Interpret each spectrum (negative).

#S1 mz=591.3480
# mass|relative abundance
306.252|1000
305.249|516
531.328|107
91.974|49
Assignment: The ion is C29H53NO9P-. The selected precursor is its M+1 isotope peak. Retention 2.7 min. Energy setting: 27.5.

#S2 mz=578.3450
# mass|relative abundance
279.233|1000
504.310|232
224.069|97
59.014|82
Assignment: Probably LPC 18:2, C26H50NO7P, as [M+CH3COO]-. Retention 2.6 min. Energy setting: 27.5.
Peak formulas, by exact mass: m/z 59.014 C2H3O2-; m/z 224.069 C7H15NO5P-; m/z 279.233 C18H31O2-; m/z 504.310 C25H47NO7P- loss of C3H6O2

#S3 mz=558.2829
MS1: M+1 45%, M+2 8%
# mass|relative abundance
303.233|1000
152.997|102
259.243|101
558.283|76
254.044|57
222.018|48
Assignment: C27H45NO9P-; most likely C27H46NO9P as [M-H]-. No structure assigned. Likely class: Glycerophospholipids. Retention 2.7 min. Energy setting: 27.5.
Ranked candidates for C27H46NO9P [M-H]-: CCCCCC=CCC=CCC=CCC=CCCCC(=O)OCC(O)COP(=O)(O)OCC(N)C(=O)OC (in silico), p=0.08; CCCCCC=CCC=CCC=CCC=CCCCC(=O)OC(CO)COP(=O)(O)OCC(N)C(=O)OC (in silico), p=0.07; none of these, p=0.85
Peak formulas, by exact mass: m/z 152.997 C3H6O5P-; m/z 222.018 C6H9NO6P-; m/z 254.044 C7H13NO7P-; m/z 259.243 C19H31-; m/z 303.233 C20H31O2-; m/z 558.283 C27H45NO9P- precursor

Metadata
Organism: Mus musculus
Instrument: Thermo Q Exactive Orbitrap
Run details: treatment: vehicle; material: blood plasma; medium: linoleic acid-enriched diet; sample source: Plasma; diet: LA
Data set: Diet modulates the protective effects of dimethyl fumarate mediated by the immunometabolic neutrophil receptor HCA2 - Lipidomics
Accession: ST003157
